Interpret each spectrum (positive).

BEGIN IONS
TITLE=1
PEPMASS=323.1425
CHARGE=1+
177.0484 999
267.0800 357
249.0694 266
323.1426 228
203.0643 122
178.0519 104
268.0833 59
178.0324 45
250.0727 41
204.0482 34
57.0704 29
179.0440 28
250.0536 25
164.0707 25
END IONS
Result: Ion C16H23N2O3S+, likely [M+H]+ of C16H22N2O3S; structure open. Estimated probability 0.76. RT 2.9 min.
Annotated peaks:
177.0484 C9H9N2S+
178.0324 C9H8NOS+
203.0643 C11H11N2S+
249.0694 C12H13N2O2S+ loss of C4H10O
267.0800 C12H15N2O3S+ loss of C4H8
323.1426 precursor

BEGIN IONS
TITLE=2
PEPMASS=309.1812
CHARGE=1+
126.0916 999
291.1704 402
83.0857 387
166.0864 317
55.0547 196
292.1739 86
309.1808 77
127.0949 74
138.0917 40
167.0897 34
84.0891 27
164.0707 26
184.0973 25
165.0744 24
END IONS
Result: Ion formula C16H25N2O4+; adduct and structure open. A better scan would help confirm this. Estimated probability 0.93. RT 2.9 min.
Annotated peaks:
55.0547 C4H7+
83.0857 C6H11+
126.0916 C7H12NO+
138.0917 C8H12NO+
166.0864 C9H12NO2+
291.1704 C16H23N2O3+ loss of H2O
309.1808 precursor

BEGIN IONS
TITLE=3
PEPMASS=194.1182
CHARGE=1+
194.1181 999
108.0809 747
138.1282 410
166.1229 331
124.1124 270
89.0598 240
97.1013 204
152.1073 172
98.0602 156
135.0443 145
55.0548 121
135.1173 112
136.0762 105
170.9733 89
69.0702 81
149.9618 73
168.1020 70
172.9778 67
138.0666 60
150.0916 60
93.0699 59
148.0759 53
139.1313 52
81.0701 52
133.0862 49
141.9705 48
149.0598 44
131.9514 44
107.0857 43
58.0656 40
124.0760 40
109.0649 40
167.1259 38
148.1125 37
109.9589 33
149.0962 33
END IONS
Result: Best ion formula, uncertain: C11H16NO2+. A better scan would help confirm this. Estimated probability 0.84. RT 3.0 min.
Annotated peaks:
55.0548 C4H7+
58.0656 C3H8N+
69.0702 C5H9+
81.0701 C6H9+
93.0699 C7H9+
97.1013 C7H13+ loss of C4H3NO2
98.0602 C5H8NO+ loss of C6H8O
107.0857 C8H11+ loss of C3H5NO2
108.0809 C7H10N+ loss of C4H6O2
109.0649 C7H9O+ loss of C4H7NO
124.0760 C7H10NO+ loss of C4H6O
124.1124 C8H14N+ loss of C3H2O2
135.0443 C8H7O2+ loss of C3H9N
135.1173 C10H15+ loss of CHNO2
136.0762 C8H10NO+ loss of C3H6O
138.1282 C9H16N+ loss of C2O2
148.0759 C9H10NO+ loss of C2H6O
148.1125 C10H14N+ loss of CH2O2
149.0598 C9H9O2+ loss of C2H7N
149.0962 C10H13O+ loss of CH3NO
150.0916 C9H12NO+ loss of C2H4O
152.1073 C9H14NO+ loss of C2H2O
166.1229 C10H16NO+ loss of CO
168.1020 C9H14NO2+ loss of C2H2
194.1181 precursor

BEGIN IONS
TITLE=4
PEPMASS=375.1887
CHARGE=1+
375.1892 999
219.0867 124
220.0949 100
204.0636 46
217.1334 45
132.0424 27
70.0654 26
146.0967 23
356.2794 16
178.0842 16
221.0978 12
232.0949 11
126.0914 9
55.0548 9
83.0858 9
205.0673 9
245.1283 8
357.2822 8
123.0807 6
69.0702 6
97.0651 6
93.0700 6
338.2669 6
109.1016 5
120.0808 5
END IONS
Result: Best ion formula, uncertain: C18H28N2NaO5+. Another ion of the same compound would help confirm this. Estimated probability 0.57. RT 3.3 min.
Annotated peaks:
55.0548 C4H7+
69.0702 C5H9+
70.0654 C4H8N+
83.0858 C6H11+
93.0700 C7H9+
97.0651 C6H9O+
109.1016 C8H13+
120.0808 C8H10N+
123.0807 C8H11O+
126.0914 C7H12NO+
132.0424 C6H7NNaO+
146.0967 C10H12N+
178.0842 C8H13NNaO2+
204.0636 C9H11NNaO3+
217.1334 C13H17N2O+
219.0867 C10H14NNaO3+•
220.0949 C10H15NNaO3+
232.0949 C11H15NNaO3+
245.1283 C14H17N2O2+
375.1892 precursor

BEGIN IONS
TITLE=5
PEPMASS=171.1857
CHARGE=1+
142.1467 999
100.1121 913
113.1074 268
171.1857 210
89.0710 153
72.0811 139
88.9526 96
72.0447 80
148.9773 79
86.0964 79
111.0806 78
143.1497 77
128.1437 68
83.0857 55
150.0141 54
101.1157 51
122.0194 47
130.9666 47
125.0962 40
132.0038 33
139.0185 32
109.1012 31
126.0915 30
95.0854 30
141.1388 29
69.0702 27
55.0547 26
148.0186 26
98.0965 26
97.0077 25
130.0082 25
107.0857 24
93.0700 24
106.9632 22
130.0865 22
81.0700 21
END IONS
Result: Ion C10H23N2+, likely [M+H]+ of C10H22N2; structure open. Estimated probability 0.87. RT 3.7 min.
Chance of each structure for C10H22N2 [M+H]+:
N,N,N',N'-tetraethylethene-1,2-diamine, CCN(C=CN(CC)CC)CC: 15%
something else: 85%
Annotated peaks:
72.0811 C4H10N+ loss of C6H13N
83.0857 C6H11+ loss of C4H12N2
86.0964 C5H12N+ loss of C5H11N
100.1121 C6H14N+ loss of C4H9N
113.1074 C6H13N2+ loss of C4H10
128.1437 C8H18N+ loss of C2H5N
171.1857 precursor

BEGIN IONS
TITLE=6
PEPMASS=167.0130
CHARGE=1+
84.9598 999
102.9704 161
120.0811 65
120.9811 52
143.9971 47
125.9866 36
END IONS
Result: Likely inorganic or metal-containing ion. Estimated probability 0.80. RT 3.7 min.

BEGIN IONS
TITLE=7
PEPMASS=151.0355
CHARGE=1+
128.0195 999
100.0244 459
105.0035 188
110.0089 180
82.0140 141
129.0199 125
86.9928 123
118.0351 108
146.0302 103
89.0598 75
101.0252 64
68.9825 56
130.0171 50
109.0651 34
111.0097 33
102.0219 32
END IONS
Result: Probably not a sample metabolite as such: magnesium adduct ion, MgC5H7N2O2+. Estimated probability 0.79. RT 3.8 min.

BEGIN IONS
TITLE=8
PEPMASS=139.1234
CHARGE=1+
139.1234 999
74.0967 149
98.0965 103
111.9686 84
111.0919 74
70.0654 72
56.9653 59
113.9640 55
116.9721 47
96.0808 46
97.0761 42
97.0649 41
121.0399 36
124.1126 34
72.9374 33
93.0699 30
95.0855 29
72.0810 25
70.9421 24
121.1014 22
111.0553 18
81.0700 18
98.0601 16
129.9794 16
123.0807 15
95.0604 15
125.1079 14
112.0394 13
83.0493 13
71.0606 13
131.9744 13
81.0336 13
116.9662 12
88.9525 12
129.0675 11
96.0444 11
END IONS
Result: Best ion formula, uncertain: C8H15N2+. The call may need more than this one scan. Estimated probability 0.73. RT 3.8 min.
Annotated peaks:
70.0654 C4H8N+ loss of C4H7N
71.0606 C3H7N2+ loss of C5H8
72.0810 C4H10N+ loss of C4H5N
74.0967 C4H12N+ loss of C4H3N
81.0700 C6H9+ loss of C2H6N2
93.0699 C7H9+ loss of CH6N2
95.0604 C5H7N2+ loss of C3H8
95.0855 C7H11+ loss of CH4N2
96.0808 C6H10N+ loss of C2H5N
97.0761 C5H9N2+ loss of C3H6
98.0965 C6H12N+ loss of C2H3N
111.0919 C6H11N2+ loss of C2H4
125.1079 C7H13N2+ loss of CH2
139.1234 precursor
